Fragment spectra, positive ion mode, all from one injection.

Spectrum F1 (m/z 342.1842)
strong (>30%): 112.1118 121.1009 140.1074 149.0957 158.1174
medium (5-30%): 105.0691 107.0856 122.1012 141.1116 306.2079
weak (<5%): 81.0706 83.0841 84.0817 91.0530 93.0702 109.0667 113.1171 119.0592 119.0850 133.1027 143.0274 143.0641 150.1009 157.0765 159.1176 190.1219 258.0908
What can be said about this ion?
Low-mass fragments fit 140.1074 C8H14NO+, 121.1009 C9H13+, 112.1118 C7H14N+, 107.0856 C8H11+, 105.0691 C8H9+. tR 421 s.

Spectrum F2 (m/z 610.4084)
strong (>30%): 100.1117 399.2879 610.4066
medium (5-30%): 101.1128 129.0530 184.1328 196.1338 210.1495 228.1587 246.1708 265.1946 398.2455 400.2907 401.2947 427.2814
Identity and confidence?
Low-mass fragments fit 100.1117 C6H14N+. Formula candidates: C32H56N3O8+ 0.09. tR 367 s.

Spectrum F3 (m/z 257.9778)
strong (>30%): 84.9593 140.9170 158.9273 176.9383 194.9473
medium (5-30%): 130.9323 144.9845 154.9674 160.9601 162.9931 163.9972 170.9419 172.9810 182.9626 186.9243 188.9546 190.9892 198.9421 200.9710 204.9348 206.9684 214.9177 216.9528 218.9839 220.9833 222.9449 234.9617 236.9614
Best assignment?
Reads as inorganic or metal-containing ion. tR 48 s.

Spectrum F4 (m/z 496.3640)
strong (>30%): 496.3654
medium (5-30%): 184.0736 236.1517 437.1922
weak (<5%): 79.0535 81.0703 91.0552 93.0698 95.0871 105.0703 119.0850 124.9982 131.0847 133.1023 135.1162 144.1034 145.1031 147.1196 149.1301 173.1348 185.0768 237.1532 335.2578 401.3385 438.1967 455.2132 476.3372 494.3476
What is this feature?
Low-mass fragments fit 135.1162 C10H15+, 131.0847 C10H11+, 119.0850 C9H11+, 105.0703 C8H9+, 93.0698 C7H9+, 79.0535 C6H7+. tR 374 s.

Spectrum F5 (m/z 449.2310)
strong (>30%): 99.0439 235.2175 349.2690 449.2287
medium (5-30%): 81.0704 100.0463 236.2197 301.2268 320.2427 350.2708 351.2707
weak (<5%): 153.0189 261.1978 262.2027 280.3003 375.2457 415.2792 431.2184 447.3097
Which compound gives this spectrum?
Low-mass fragments fit 81.0704 C6H9+. Formula candidates: C24H37N2O2S2+ 0.20. tR 423 s.

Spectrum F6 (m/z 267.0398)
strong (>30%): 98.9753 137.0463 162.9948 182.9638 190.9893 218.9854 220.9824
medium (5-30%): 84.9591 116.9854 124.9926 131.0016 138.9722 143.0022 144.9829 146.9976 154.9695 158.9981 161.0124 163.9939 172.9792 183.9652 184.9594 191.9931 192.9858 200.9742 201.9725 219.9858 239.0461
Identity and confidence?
Reads as inorganic or metal-containing ion. tR 45 s.

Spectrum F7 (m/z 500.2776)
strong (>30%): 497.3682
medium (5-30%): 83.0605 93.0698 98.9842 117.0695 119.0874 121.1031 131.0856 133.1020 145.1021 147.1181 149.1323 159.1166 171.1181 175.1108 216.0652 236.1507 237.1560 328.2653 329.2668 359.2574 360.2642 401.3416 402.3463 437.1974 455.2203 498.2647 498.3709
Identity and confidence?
Ion formula probably C25H43NO7P+. Some main peaks are unassigned, so the spectrum may be mixed. tR 373 s.

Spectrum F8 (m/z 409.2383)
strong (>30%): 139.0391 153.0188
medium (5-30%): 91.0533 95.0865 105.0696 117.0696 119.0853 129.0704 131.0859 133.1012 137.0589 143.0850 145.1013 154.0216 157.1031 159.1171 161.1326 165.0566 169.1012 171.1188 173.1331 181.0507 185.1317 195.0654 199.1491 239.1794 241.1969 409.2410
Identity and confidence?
Ion formula probably C26H33O4+. tR 421 s.
Annotated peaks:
  409.2410 precursor
  239.1794 C18H23+
  199.1491 C15H19+
  195.0654 C10H11O4+
  185.1317 C14H17+
  173.1331 C13H17+
  169.1012 C13H13+
  161.1326 C12H17+
  159.1171 C12H15+
  153.0188 C7H5O4+
  145.1013 C11H13+
  143.0850 C11H11+
  139.0391 C7H7O3+
  137.0589 C8H9O2+
  133.1012 C10H13+
  131.0859 C10H11+
  129.0704 C10H9+
  119.0853 C9H11+
  117.0696 C9H9+
  105.0696 C8H9+
  95.0865 C7H11+
  91.0533 C7H7+

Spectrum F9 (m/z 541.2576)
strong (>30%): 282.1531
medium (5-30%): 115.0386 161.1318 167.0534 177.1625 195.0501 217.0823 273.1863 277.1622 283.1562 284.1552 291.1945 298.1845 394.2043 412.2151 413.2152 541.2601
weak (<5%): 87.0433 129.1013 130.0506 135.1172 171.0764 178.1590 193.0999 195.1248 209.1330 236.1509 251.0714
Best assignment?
Losses from the precursor: C5H7NO3 to 412.2151. Low-mass fragments fit 161.1318 C12H17+, 115.0386 C5H7O3+. tR 317 s.

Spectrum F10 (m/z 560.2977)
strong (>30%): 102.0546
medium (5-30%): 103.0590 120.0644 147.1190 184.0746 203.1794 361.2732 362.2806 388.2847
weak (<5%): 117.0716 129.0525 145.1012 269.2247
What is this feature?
Likely formula C27H46NO9P ([M+H]+, ion C27H47NO9P+). tR 400 s.
Annotated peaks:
  388.2847 C24H38NO3+
  362.2806 C19H41NO3P+
  361.2732 C23H37O3+
  269.2247 C20H29+
  203.1794 C15H23+
  184.0746 C12H10NO+
  102.0546 C4H8NO2+
Ranked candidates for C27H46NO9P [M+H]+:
  CCCCCC=CCC=CCC=CCC=CCCCC(=O)OC(CO)COP(=O)(O)OCCNCC(=O)O (in silico): 0.05
  CCCCCC=CCC=CCC=CCC=CCCCC(=O)OC(CO)COP(=O)(O)OCC(N)C(=O)OC (in silico): 0.05
  something else: 0.90

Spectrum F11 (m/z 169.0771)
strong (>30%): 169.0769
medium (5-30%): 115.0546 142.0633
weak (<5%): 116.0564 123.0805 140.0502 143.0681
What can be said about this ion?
Likely formula C11H8N2 ([M+H]+, ion C11H9N2+). This scan alone may not settle the call. tR 232 s.
Annotated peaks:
  169.0769 precursor
  140.0502 C10H6N+
  115.0546 C9H7+

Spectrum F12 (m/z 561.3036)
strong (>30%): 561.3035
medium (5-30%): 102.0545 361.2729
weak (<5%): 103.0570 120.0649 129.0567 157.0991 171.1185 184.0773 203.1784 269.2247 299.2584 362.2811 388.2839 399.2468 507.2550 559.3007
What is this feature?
Likely formula C27H46NO9P ([M+H]+, ion C27H47NO9P+). The selected precursor is its M+1 isotope peak. tR 397 s.

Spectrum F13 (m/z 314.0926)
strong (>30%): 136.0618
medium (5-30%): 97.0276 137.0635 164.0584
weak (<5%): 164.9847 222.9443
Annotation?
Likely 5'-Deoxy-5'-(methylsulfinyl)adenosine, C[S+]([O-])CC1OC(n2cnc3c(N)ncnc32)C(O)C1O (C11H15N5O4S, [M+H]+). Class: 5'-deoxyribonucleosides. tR 63 s.
Annotated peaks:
  164.0584 C8H8N2O2+•
  136.0618 C5H6N5+ protonated adenine
  97.0276 C5H5O2+
Ranked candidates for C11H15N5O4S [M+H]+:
  5'-Deoxy-5'-(methylsulfinyl)adenosine, C[S+]([O-])CC1OC(n2cnc3c(N)ncnc32)C(O)C1O: 0.70
  something else: 0.30

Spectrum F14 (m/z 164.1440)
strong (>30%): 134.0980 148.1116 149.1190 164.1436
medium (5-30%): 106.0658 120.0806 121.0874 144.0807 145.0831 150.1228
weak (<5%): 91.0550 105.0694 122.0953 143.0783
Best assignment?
Likely formula C11H17N ([M+H]+, ion C11H18N+). tR 202 s.
Annotated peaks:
  164.1436 precursor
  149.1190 C10H15N+•
  148.1116 C10H14N+
  120.0806 C8H10N+
  106.0658 C7H8N+
  105.0694 C8H9+
  91.0550 C7H7+
Ranked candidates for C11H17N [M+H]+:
  2,3,6-triethylpyridine, CCc1ccc(CC)c(CC)n1: 0.10
  2,6-di(propan-2-yl)pyridine, CC(C)c1cccc(C(C)C)n1: 0.04
  something else: 0.86

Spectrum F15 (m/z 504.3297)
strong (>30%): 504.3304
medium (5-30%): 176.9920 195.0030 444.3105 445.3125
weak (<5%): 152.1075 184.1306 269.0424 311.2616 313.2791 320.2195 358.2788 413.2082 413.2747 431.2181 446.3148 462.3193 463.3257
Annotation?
Losses from the precursor: C2H2O to 462.3193. Low-mass fragments fit 152.1075 C9H14NO+. tR 442 s.

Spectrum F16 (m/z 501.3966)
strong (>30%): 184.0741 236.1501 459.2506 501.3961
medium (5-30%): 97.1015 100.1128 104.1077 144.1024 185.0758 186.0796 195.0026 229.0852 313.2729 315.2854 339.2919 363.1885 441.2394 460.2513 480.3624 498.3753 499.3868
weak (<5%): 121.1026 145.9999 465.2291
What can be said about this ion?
Low-mass fragments fit 144.1024 C7H14NO2+, 104.1077 C5H14NO+, 100.1128 C6H14N+, 97.1015 C7H13+. Possible markers: 104.1077 (choline). tR 405 s.

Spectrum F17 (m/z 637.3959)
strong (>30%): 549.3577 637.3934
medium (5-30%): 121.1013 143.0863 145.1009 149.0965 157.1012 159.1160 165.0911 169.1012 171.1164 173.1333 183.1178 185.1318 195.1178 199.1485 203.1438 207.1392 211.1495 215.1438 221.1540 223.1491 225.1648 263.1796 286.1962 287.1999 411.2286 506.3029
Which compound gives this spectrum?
Ion formula probably C35H57O10+. tR 415 s.
Annotated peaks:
  637.3934 precursor
  506.3029 C32H42O5+•
  287.1999 C19H27O2+
  263.1796 C20H23+
  225.1648 C17H21+
  223.1491 C17H19+
  221.1540 C14H21O2+
  215.1438 C15H19O+
  203.1438 C14H19O+
  199.1485 C15H19+
  195.1178 C15H15+
  185.1318 C14H17+
  183.1178 C14H15+
  173.1333 C13H17+
  171.1164 C13H15+
  169.1012 C13H13+
  165.0911 C10H13O2+
  159.1160 C12H15+
  157.1012 C12H13+
  149.0965 C10H13O+
  145.1009 C11H13+
  143.0863 C11H11+
  121.1013 C9H13+

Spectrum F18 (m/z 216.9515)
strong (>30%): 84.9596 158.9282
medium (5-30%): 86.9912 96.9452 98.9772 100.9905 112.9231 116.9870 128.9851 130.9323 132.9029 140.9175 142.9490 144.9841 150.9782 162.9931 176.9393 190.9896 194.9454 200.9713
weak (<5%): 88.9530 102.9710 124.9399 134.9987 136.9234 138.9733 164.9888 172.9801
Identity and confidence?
Reads as inorganic or metal-containing ion. tR 49 s.

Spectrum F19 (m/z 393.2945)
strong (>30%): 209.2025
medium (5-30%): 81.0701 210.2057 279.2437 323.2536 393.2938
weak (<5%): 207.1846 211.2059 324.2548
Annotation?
Low-mass fragments fit 81.0701 C6H9+. Formula candidates: C23H41N2OS+ 0.19. tR 414 s.

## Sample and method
Sample origin: Kyphosus hawaiiensis
Acquired on: maXis
Preparation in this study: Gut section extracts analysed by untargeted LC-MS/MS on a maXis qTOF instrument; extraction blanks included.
Treatment: wild diet
Setting: wild-caught
Material: stomach
Data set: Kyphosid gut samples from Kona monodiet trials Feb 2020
Keywords: fish, seaweed, digestion, metabolomics
